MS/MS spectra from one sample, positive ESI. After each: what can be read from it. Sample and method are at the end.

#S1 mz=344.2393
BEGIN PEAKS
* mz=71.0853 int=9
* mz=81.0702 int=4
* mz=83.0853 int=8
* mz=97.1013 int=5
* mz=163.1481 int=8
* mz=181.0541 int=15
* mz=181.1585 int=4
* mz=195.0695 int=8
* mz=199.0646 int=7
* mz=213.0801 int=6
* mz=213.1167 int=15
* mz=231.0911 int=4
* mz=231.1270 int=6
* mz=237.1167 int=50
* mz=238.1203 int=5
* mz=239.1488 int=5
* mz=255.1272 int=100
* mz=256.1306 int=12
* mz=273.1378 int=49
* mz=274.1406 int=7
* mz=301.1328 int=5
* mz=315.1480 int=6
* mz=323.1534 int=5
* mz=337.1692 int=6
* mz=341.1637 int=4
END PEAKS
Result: Fragments with one fitting formula: 163.1481 C12H19+, 83.0853 C6H11+, 71.0853 C5H11+. Eluted at 20.0 min.

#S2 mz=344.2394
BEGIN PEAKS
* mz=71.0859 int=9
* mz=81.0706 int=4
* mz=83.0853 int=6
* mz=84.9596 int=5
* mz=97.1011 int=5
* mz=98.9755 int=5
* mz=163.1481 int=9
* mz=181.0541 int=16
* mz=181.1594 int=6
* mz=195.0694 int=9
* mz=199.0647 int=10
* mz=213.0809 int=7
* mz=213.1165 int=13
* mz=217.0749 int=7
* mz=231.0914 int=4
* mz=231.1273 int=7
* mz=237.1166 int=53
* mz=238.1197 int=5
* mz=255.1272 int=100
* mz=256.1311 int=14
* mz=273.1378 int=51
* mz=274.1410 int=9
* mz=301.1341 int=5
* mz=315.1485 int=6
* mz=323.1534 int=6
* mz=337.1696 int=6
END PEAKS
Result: Fragments with one fitting formula: 163.1481 C12H19+, 83.0853 C6H11+, 71.0859 C5H11+. Eluted at 20.0 min.

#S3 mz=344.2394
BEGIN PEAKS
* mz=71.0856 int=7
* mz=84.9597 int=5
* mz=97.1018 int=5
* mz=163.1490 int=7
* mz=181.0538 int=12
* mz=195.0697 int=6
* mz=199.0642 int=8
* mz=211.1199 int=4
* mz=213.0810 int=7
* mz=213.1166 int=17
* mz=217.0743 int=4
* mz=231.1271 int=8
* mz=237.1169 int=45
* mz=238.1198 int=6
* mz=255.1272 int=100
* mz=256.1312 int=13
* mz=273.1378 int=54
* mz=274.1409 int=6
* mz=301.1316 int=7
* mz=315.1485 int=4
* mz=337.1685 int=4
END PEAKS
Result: Fragments with one fitting formula: 163.1490 C12H19+, 71.0856 C5H11+. Eluted at 20.1 min.

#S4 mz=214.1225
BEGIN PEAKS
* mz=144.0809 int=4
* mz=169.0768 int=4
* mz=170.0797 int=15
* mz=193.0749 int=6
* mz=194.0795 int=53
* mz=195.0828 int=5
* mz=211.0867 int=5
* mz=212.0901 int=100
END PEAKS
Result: Ion formula probably C14H16NO+. Some main peaks are unassigned, so the spectrum may be mixed. Eluted at 20.2 min.

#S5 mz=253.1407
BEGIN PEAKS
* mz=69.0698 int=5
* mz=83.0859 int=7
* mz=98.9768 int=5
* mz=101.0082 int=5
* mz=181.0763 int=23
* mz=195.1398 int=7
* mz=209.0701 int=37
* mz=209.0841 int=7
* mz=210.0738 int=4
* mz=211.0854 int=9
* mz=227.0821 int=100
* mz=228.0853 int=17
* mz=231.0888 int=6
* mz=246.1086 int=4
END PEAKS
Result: Ion formula probably C12H22NaO4+. This spectrum alone may not be enough to confirm it. Some main peaks are unassigned, so the spectrum may be mixed. Eluted at 20.3 min.

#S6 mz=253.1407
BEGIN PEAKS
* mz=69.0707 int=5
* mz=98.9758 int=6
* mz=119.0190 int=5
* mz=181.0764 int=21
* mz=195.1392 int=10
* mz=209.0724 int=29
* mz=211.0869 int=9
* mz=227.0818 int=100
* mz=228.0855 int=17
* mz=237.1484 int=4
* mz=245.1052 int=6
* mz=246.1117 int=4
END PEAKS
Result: Ion formula probably C12H22NaO4+. This spectrum alone may not be enough to confirm it. Some main peaks are unassigned, so the spectrum may be mixed. Eluted at 20.3 min.

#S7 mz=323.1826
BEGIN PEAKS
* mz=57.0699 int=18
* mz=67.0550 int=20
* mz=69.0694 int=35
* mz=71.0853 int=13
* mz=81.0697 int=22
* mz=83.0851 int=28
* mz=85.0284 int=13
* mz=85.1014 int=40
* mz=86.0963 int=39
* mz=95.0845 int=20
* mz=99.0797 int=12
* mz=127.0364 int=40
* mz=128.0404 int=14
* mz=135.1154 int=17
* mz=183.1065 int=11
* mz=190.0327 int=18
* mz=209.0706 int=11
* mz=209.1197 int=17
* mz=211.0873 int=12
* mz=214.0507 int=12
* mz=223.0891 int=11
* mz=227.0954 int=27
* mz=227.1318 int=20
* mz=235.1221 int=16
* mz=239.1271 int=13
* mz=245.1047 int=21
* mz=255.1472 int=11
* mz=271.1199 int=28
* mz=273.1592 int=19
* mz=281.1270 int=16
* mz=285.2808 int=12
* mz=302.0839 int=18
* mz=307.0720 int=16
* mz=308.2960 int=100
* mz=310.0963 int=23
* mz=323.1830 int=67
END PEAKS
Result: Fragments with one fitting formula: 86.0963 C5H12N+, 85.1014 C6H13+, 85.0284 C4H5O2+, 83.0851 C6H11+, 81.0697 C6H9+, 71.0853 C5H11+, 69.0694 C5H9+, 67.0550 C5H7+, 57.0699 C4H9+. Eluted at 20.4 min.

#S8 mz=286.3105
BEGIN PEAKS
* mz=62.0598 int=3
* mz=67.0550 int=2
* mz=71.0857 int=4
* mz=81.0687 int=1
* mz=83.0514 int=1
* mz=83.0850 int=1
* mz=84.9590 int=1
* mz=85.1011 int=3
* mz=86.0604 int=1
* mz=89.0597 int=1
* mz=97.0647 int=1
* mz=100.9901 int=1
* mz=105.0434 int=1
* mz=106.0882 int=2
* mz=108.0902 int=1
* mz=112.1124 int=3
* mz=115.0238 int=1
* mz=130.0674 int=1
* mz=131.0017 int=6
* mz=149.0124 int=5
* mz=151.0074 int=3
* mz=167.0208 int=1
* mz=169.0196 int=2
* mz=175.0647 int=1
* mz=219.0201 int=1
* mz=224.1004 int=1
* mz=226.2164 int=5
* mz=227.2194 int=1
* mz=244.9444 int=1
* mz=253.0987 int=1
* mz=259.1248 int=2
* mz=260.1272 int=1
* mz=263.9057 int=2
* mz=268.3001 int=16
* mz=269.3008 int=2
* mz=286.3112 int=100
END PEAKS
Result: Ion formula probably C18H40NO+. Eluted at 20.5 min.
Assigned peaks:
- 62.0598 = C2H8NO+
- 67.0550 = C5H7+
- 71.0857 = C5H11+
- 83.0850 = C6H11+
- 85.1011 = C6H13+
- 112.1124 = C7H14N+
- 268.3001 = C18H38N+ loss of H2O
- 286.3112 = C18H40NO+ (precursor)

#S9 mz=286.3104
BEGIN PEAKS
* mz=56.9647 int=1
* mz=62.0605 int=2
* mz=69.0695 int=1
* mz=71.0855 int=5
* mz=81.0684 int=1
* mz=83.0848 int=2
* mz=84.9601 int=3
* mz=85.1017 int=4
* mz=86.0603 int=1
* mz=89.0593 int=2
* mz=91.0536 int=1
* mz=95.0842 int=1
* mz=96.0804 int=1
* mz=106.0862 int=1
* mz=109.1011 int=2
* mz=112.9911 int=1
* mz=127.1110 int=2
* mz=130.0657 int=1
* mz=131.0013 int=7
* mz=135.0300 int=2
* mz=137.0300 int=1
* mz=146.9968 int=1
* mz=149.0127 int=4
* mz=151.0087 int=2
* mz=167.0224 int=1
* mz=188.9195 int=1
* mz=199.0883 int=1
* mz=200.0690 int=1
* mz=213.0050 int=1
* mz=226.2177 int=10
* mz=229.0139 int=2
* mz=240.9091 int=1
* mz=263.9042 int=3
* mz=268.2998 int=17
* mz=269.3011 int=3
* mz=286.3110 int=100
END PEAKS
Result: Ion formula C18H40NO+; adduct and structure open. Eluted at 20.5 min.

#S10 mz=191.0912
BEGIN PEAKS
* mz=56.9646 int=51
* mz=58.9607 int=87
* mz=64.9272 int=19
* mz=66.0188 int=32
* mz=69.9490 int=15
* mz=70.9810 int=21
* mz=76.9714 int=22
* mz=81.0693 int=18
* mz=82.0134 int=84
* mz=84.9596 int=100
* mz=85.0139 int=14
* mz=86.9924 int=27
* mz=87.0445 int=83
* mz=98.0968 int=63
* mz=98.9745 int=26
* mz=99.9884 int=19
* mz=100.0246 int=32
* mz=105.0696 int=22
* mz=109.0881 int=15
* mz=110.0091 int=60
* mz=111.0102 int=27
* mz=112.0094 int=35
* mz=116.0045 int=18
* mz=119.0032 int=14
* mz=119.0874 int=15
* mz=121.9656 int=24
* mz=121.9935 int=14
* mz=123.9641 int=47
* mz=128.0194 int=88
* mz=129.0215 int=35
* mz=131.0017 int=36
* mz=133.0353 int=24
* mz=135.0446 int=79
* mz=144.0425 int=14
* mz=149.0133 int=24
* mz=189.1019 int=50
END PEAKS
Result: Ion formula probably C8H15O5+. Some main peaks are unassigned, so the spectrum may be mixed. Eluted at 20.6 min.

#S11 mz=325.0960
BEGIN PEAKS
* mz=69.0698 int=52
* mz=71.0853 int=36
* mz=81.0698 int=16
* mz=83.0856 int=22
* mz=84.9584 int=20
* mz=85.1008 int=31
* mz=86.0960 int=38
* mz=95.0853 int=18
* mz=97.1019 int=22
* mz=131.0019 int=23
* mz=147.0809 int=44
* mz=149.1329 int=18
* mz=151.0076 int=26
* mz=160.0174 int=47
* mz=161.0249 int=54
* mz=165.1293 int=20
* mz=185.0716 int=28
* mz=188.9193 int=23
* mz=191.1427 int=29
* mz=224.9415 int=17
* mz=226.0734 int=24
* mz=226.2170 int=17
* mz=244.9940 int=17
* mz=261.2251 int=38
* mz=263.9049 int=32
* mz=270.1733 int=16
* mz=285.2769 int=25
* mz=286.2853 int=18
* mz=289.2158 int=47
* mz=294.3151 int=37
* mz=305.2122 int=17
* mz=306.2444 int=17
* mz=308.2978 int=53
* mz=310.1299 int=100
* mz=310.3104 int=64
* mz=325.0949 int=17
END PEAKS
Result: Fragments with one fitting formula: 149.1329 C11H17+, 97.1019 C7H13+, 95.0853 C7H11+, 86.0960 C5H12N+, 85.1008 C6H13+, 83.0856 C6H11+, 81.0698 C6H9+, 71.0853 C5H11+, 69.0698 C5H9+. Eluted at 20.6 min.

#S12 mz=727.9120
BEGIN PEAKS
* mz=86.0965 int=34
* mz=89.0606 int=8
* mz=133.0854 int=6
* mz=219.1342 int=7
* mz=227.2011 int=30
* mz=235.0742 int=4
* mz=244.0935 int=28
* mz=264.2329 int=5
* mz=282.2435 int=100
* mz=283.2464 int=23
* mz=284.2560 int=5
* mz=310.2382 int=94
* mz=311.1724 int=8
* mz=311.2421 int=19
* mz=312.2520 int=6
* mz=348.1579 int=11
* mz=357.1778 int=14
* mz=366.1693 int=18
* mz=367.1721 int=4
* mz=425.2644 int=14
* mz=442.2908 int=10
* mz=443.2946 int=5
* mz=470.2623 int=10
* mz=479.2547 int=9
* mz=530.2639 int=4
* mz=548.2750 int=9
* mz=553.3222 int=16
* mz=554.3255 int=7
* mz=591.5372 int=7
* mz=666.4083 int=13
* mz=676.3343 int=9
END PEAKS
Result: Fragments with one fitting formula: 89.0606 C4H9O2+, 86.0965 C5H12N+. Eluted at 20.6 min.

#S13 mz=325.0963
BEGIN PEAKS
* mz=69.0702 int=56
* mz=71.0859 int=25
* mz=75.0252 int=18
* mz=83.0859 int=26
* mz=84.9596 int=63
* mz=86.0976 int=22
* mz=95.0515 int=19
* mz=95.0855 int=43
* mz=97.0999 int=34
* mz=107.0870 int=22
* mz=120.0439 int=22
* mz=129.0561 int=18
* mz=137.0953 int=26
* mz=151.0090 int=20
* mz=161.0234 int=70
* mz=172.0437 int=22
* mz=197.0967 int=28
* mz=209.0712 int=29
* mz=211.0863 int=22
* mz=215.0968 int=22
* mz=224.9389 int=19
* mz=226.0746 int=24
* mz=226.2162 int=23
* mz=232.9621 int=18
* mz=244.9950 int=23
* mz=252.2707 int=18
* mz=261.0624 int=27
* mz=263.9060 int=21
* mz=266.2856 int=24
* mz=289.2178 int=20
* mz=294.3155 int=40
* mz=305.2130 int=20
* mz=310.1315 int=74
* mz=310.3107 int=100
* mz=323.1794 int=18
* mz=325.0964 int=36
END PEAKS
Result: Fragments with one fitting formula: 95.0855 C7H11+, 83.0859 C6H11+, 71.0859 C5H11+, 69.0702 C5H9+. Eluted at 20.6 min.

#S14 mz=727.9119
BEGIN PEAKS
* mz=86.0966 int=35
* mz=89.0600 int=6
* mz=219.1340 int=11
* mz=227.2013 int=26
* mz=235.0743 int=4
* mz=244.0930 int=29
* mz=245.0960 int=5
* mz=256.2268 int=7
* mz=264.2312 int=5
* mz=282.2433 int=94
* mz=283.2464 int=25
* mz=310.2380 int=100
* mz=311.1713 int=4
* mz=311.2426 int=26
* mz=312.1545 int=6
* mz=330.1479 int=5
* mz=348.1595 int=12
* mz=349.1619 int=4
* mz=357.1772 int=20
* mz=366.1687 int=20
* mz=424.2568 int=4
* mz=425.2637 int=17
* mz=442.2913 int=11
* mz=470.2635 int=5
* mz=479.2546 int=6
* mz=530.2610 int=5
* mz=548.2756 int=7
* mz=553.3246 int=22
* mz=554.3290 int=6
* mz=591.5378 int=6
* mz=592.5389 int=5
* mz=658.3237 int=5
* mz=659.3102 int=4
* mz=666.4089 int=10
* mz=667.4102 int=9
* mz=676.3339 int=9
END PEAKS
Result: Fragments with one fitting formula: 89.0600 C4H9O2+, 86.0966 C5H12N+. Eluted at 20.7 min.

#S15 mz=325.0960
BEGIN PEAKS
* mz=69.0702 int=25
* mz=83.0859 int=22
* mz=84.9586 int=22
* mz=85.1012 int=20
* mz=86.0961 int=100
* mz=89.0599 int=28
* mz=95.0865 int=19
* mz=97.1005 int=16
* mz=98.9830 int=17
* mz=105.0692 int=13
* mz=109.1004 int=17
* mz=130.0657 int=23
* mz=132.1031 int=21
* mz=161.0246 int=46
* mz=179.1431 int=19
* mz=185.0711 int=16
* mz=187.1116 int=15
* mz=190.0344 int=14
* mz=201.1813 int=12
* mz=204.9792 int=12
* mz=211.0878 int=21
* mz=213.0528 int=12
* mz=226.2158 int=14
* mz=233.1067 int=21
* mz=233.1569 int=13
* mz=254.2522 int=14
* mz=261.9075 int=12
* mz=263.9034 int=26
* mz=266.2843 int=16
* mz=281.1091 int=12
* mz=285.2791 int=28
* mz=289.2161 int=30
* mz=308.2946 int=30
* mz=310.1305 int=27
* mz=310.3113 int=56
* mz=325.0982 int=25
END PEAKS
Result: Fragments with one fitting formula: 130.0657 C9H8N+, 95.0865 C7H11+, 89.0599 C4H9O2+, 86.0961 C5H12N+, 85.1012 C6H13+, 83.0859 C6H11+, 69.0702 C5H9+. Eluted at 20.7 min.

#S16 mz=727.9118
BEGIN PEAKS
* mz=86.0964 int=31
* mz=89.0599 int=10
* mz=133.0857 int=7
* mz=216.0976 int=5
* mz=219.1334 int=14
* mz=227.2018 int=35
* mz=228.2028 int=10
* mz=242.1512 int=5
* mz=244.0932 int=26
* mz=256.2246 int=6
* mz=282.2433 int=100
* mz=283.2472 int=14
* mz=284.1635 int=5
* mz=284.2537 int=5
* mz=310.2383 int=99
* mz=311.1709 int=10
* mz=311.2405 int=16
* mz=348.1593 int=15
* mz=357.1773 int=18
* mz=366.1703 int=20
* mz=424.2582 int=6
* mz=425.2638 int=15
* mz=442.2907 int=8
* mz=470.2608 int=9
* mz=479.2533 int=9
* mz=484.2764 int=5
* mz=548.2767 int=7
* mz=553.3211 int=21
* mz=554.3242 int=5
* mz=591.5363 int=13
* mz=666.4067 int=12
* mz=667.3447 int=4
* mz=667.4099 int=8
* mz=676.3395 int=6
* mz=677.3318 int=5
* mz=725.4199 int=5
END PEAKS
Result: Fragments with one fitting formula: 89.0599 C4H9O2+, 86.0964 C5H12N+. Eluted at 20.7 min.

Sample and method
Organism: Pseudomonas fluorescens
Mass spectrometer: maXis
Preparation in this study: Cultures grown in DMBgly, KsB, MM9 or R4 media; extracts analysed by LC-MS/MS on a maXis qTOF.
Medium: DMBgly
Strain: Pf0-1 LK194 Gac+
Data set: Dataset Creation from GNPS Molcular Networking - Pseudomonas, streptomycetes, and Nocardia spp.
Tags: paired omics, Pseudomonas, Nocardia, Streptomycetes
